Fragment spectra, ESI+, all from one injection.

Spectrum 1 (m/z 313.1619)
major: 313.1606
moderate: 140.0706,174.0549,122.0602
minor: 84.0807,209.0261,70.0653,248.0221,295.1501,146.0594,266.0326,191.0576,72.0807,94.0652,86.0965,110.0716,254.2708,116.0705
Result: Small ions: 140.0706 C7H10NO2+, 122.0602 C7H8NO+, 94.0652 C6H8N+, 86.0965 C5H12N+, 84.0807 C5H10N+, 72.0807 C4H10N+, 70.0653 C4H8N+. Commonly read as 84.0807 (lysine or pipecolate immonium), 70.0653 (proline immonium), though other structures fit. No confident formula. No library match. It comes off at 2.4 min.

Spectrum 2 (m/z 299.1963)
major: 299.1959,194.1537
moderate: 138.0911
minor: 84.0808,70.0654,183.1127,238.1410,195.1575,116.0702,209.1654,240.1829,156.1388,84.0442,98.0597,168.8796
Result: Ion formula probably C15H27N2O4+. It comes off at 2.3 min.
Peaks:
70.0654 C4H8N+
84.0808 C5H10N+
116.0702 C5H10NO2+
138.0911 C8H12NO+
183.1127 C9H15N2O2+
194.1537 C12H20NO+
209.1654 C12H21N2O+ (loss of C3H6O3)
299.1959 C15H27N2O4+ (precursor)

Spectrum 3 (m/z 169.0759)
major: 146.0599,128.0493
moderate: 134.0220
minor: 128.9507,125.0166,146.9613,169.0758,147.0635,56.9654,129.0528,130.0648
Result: Likely calcium adduct ion: CaC5H13N4+. It comes off at 2.4 min.

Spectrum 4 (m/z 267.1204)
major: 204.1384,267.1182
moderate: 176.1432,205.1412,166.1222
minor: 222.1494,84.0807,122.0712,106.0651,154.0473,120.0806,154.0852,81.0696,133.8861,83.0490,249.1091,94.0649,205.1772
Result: Small ions: 122.0712 C6H8N3+, 120.0806 C8H10N+, 106.0651 C7H8N+, 84.0807 C5H10N+, 81.0696 C6H9+. No confident formula. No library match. It comes off at 2.3 min.

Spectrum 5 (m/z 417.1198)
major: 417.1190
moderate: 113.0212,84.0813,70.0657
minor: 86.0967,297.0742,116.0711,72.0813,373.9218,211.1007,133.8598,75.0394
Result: C17H22N4NaO5S+; most likely C17H22N4O5S as [M+Na]+. No structure assigned. Likely class: Benzene and substituted derivatives. Another ion of the same compound would help confirm this. It comes off at 2.4 min.
Peaks:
70.0657 C4H8N+
72.0813 C4H10N+
84.0813 C5H10N+
86.0967 C5H12N+
113.0212 C3H6NaO3+
116.0711 C5H10NO2+
417.1190 C17H22N4NaO5S+ (precursor)

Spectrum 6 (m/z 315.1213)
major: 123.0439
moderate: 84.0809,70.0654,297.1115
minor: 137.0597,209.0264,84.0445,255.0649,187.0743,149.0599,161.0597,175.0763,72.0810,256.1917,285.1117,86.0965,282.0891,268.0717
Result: Neutral losses: H2O to 297.1115. Small ions: 123.0439 C7H7O2+, 86.0965 C5H12N+, 84.0809 C5H10N+, 84.0445 C4H6NO+, 72.0810 C4H10N+, 70.0654 C4H8N+. Commonly read as 84.0809 (lysine or pipecolate immonium), 70.0654 (proline immonium), though other structures fit. Ranked ion formulas (unconfirmed): C13H20ClN4O3+ 0.14. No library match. It comes off at 2.4 min.

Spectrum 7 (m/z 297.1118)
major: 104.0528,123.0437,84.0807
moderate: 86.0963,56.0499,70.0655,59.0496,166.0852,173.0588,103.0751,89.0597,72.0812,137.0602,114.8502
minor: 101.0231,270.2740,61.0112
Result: Small ions: 137.0602 C8H9O2+, 101.0231 C4H5O3+, 89.0597 C4H9O2+, 86.0963 C5H12N+, 84.0807 C5H10N+, 72.0812 C4H10N+, 70.0655 C4H8N+, 59.0496 C3H7O+, 56.0499 C3H6N+. Commonly read as 89.0597 (polyethylene glycol unit), 86.0963 (leucine or isoleucine immonium), 84.0807 (lysine or pipecolate immonium), though other structures fit. No confident formula. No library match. It comes off at 2.5 min.

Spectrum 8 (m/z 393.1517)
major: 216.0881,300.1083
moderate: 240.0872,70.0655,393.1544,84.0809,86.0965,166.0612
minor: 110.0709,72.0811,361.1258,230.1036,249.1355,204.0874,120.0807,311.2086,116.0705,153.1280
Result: [M+H]+ of C16H20N6O6; best candidate, uncertain: COC(=O)NC(C(=O)OC)C(O)Cc1c(C)nc2n(C)c3nc[nH]c3c(=O)n12. Likely class: Carboxylic acids and derivatives. It comes off at 2.5 min.
Peaks:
70.0655 C4H8N+
72.0811 C4H10N+
84.0809 C5H10N+
86.0965 C5H12N+
110.0709 C5H8N3+
116.0705 C5H10NO2+
120.0807 C8H10N+
166.0612 C7H8N3O2+
216.0881 C10H10N5O+
230.1036 C11H12N5O+
249.1355 C12H17N4O2+
300.1083 C14H14N5O3+ (loss of C2H7NO3)
361.1258 C15H17N6O5+ (loss of CH4O)
393.1544 C16H21N6O6+ (precursor)
Chance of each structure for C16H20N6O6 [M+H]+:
COC(=O)NC(C(=O)OC)C(O)Cc1c(C)nc2n(C)c3nc[nH]c3c(=O)n12 0.64
not listed 0.36

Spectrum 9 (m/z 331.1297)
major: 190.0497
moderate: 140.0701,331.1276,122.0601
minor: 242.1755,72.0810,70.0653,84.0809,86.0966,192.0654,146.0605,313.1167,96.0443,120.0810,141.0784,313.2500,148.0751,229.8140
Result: Small ions: 122.0601 C7H8NO+, 86.0966 C5H12N+, 84.0809 C5H10N+, 72.0810 C4H10N+, 70.0653 C4H8N+. Ranked ion formulas (unconfirmed): C17H19N2O5+ 0.31. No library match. It comes off at 2.3 min.

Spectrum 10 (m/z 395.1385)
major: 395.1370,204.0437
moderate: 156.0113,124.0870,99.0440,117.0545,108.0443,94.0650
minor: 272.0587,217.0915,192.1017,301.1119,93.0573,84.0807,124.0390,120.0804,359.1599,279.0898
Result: C17H23N4O5S+; most likely C17H22N4O5S as [M+H]+. No structure assigned. Likely class: Benzene and substituted derivatives. This scan alone may not settle the call. It comes off at 2.4 min.
Peaks:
84.0807 C5H10N+
93.0573 C6H7N+•
94.0650 C6H8N+
99.0440 C5H7O2+
108.0443 C6H6NO+
117.0545 C5H9O3+
120.0804 C8H10N+
124.0390 C6H6NO2+
124.0870 C6H10N3+
156.0113 C6H6NO2S+
192.1017 C11H14NO2+
217.0915 C13H15NS+•
272.0587 C11H14NO5S+
279.0898 C12H15N4O2S+
301.1119 C15H17N4OS+ (loss of C2H6O4)
395.1370 C17H23N4O5S+ (precursor)

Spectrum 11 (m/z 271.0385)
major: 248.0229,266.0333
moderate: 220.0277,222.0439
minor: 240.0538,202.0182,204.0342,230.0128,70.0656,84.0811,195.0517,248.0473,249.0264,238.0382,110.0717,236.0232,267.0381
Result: Reads as metal adduct ion. It comes off at 2.4 min.

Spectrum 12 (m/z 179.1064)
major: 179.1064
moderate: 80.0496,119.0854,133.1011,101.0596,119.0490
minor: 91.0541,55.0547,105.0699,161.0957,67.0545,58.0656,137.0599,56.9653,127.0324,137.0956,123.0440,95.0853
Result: Neutral losses: H2O to 161.0957, CH2O2 to 133.1011, C2H4O2 to 119.0854, C6H6 to 101.0596. Small ions: 133.1011 C10H13+, 123.0440 C7H7O2+, 119.0854 C9H11+, 105.0699 C8H9+, 101.0596 C5H9O2+, 95.0853 C7H11+, 91.0541 C7H7+, 67.0545 C5H7+, 58.0656 C3H8N+, 55.0547 C4H7+. Commonly read as 91.0541 (benzyl or tropylium), though other structures fit. No confident formula. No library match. It comes off at 2.4 min.

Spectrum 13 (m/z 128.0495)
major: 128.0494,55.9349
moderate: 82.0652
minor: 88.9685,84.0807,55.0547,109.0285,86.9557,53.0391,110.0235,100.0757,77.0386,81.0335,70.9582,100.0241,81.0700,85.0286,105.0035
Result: Composition C9H6N+; not identified further. Another ion of the same compound would help confirm this. It comes off at 2.3 min.

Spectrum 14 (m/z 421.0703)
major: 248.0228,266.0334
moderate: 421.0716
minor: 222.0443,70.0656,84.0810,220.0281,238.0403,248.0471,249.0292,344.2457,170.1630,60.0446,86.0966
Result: Small ions: 84.0810 C5H10N+, 70.0656 C4H8N+. No confident formula. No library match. It comes off at 2.4 min.

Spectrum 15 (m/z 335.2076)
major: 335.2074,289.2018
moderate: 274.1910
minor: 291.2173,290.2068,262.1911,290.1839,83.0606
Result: Neutral losses: CH2O2 to 289.2018. Ranked ion formulas (unconfirmed): C17H27N4O3+ 0.84; C16H31O7+ 0.15. If right, neutral C17H26N4O3, [M+H]+. Assuming C17H27N4O3+: fragments: 291.2173 C16H27N4O+, 289.2018 C16H25N4O+, 274.1910 C16H24N3O+, 262.1911 C15H24N3O+, 83.0606 C4H7N2+. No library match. It comes off at 2.3 min.

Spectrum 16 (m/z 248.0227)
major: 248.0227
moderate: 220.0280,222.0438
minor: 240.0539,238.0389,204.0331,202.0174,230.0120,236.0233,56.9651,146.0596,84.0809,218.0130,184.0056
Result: Likely calcium adduct ion: CaC10H10NO4+. It comes off at 2.4 min.

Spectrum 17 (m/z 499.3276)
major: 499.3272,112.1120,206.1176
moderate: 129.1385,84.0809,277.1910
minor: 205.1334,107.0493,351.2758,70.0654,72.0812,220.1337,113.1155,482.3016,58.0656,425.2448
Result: [M+H]+ of C28H42N4O4; a weak lead is O=C(CCc1ccccc1O)NCCCNCCCCNCCCNC(=O)CCc1ccccc1O or something close to it. Likely class: Phenols. It comes off at 2.5 min.
Peaks:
58.0656 C3H8N+
70.0654 C4H8N+
72.0812 C4H10N+
84.0809 C5H10N+
107.0493 C7H7O+
112.1120 C7H14N+
129.1385 C7H17N2+
205.1334 C12H17N2O+
206.1176 C12H16NO2+
220.1337 C13H18NO2+
277.1910 C16H25N2O2+
351.2758 C19H35N4O2+
425.2448 C25H33N2O4+ (loss of C3H10N2)
482.3016 C28H40N3O4+ (loss of NH3)
499.3272 C28H43N4O4+ (precursor)
Chance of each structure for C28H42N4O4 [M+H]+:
O=C(CCc1ccccc1O)NCCCNCCCCNCCCNC(=O)CCc1ccccc1O 0.17
NCCCNCCCCN(CCCNC(=O)CCc1ccc(O)cc1)C(=O)CCc1ccc(O)cc1 (in silico) 0.07
O=C(CCc1ccc(O)cc1)NCCCNCCCCNCCCNC(=O)CCc1ccc(O)cc1 0.04
not listed 0.72

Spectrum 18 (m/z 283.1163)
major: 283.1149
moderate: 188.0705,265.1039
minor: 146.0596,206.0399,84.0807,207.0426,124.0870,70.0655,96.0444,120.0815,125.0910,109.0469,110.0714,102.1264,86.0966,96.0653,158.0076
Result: Small ions: 124.0870 C6H10N3+, 120.0815 C8H10N+, 110.0714 C5H8N3+, 96.0444 C5H6NO+, 84.0807 C5H10N+, 70.0655 C4H8N+. Commonly read as 84.0807 (lysine or pipecolate immonium), though other structures fit. No confident formula. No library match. It comes off at 2.3 min.

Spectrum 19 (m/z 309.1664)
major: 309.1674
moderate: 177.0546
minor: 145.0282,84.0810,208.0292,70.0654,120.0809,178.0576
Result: Small ions: 84.0810 C5H10N+, 70.0654 C4H8N+. Commonly read as 84.0810 (lysine or pipecolate immonium), though other structures fit. No confident formula. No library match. It comes off at 2.4 min.

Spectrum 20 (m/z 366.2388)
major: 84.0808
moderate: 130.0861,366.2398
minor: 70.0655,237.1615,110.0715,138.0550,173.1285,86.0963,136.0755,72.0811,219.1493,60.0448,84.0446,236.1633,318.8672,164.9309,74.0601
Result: Ranked ion formulas (unconfirmed): C19H32N3O4+ 0.78. If right, neutral C19H31N3O4, [M+H]+. Assuming C19H32N3O4+: assigned ions: 219.1493 C13H19N2O+, 173.1285 C8H17N2O2+, 138.0550 C7H8NO2+, 136.0755 C8H10NO+, 130.0861 C6H12NO2+, 110.0715 C5H8N3+, 86.0963 C5H12N+, 84.0808 C5H10N+, 84.0446 C4H6NO+, 72.0811 C4H10N+, 70.0655 C4H8N+, 60.0448 C2H6NO+. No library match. It comes off at 2.5 min.

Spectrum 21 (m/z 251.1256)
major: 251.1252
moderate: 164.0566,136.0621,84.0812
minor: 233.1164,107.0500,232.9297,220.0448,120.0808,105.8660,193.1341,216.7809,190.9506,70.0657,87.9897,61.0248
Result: Neutral losses: H2O to 233.1164. Small ions: 164.0566 C6H6N5O+, 120.0808 C8H10N+, 84.0812 C5H10N+, 70.0657 C4H8N+. Commonly read as 84.0812 (lysine or pipecolate immonium), though other structures fit. No confident formula. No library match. It comes off at 2.3 min.

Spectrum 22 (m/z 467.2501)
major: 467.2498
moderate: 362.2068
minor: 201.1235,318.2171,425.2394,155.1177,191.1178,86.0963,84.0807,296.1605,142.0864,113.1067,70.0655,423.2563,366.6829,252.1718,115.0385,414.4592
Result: C22H35N4O7+; most likely C22H34N4O7 as [M+H]+. No structure assigned. This scan alone may not settle the call. It comes off at 2.2 min.
Peaks:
70.0655 C4H8N+
84.0807 C5H10N+
86.0963 C5H12N+
113.1067 C6H13N2+
115.0385 C5H7O3+
142.0864 C7H12NO2+
155.1177 C8H15N2O+
191.1178 C11H15N2O+
201.1235 C9H17N2O3+
296.1605 C14H22N3O4+
318.2171 C18H28N3O2+
362.2068 C19H28N3O4+
425.2394 C20H33N4O6+ (loss of C2H2O)
467.2498 C22H35N4O7+ (precursor)

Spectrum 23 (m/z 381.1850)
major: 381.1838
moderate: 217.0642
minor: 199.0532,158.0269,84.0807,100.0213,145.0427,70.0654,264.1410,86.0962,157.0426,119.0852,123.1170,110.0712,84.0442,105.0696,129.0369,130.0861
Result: Small ions: 130.0861 C6H12NO2+, 123.1170 C9H15+, 119.0852 C9H11+, 110.0712 C5H8N3+, 105.0696 C8H9+, 86.0962 C5H12N+, 84.0807 C5H10N+, 84.0442 C4H6NO+, 70.0654 C4H8N+. Commonly read as 84.0807 (lysine or pipecolate immonium), though other structures fit. Ranked ion formulas (unconfirmed): C19H29N2O4S+ 0.24. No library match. It comes off at 2.3 min.

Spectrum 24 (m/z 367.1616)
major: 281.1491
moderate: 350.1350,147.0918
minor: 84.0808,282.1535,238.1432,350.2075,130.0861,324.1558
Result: Ion formula probably C16H23N4O6+. This scan alone may not settle the call. It comes off at 2.3 min.
Peaks:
84.0808 C5H10N+
130.0861 C6H12NO2+
147.0918 C9H11N2+
238.1432 C13H20NO3+
281.1491 C14H21N2O4+ (loss of C2H2N2O2)
324.1558 C15H22N3O5+ (loss of HNCO)
350.1350 C16H20N3O6+ (loss of NH3)

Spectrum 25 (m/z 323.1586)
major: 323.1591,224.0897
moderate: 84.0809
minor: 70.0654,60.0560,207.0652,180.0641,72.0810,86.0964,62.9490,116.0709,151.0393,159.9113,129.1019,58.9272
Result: Ion formula probably C14H24N2NaO5+. It comes off at 2.2 min.
Peaks:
70.0654 C4H8N+
72.0810 C4H10N+
84.0809 C5H10N+
86.0964 C5H12N+
116.0709 C5H10NO2+
129.1019 C6H13N2O+
151.0393 C8H7O3+
207.0652 C11H11O4+
224.0897 C9H15NNaO4+ (loss of C5H9NO)
323.1591 C14H24N2NaO5+ (precursor)

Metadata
Species: Mus musculus
MS platform: Q Exactive
Study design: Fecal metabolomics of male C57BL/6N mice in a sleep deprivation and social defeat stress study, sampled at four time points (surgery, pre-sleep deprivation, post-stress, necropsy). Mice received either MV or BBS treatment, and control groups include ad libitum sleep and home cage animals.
Strain: C57BL/6N
Time: necropsy
Latitude and longitude as deposited: 42.06 N, 87.67 W
Method: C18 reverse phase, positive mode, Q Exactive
Treatment: MV
Material: stool
Sleep: ad libitum
Extract: methanol-water (1:1)
Title: ONR Primary - Stool
Keywords: sleep, GNPS, ONR, Stool, Metabolomics
